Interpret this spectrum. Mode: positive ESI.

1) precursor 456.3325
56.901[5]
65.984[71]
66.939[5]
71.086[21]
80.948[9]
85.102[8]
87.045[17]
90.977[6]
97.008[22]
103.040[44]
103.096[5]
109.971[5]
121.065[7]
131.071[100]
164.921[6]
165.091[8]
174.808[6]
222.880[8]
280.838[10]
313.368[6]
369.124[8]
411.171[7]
Best ion formula, uncertain: C25H46NO6+. (p = 0.82). Retention 196 s. Energy setting: 27.5.
Peak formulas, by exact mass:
71.086 C5H11+
85.102 C6H13+
87.045 C4H7O2+
103.040 C4H7O3+
121.065 C8H9O+
131.071 C6H11O3+
165.091 C10H13O2+

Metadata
Source: Homo sapiens
MS platform: Thermo Q Exactive Orbitrap
Extract: hexane phase
Material: Adipocyte spheroids
Strain: TERT-hWA
Method: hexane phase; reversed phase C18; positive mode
Treatment: adipogenic differentiation cocktail
Time: day 19
Dataset: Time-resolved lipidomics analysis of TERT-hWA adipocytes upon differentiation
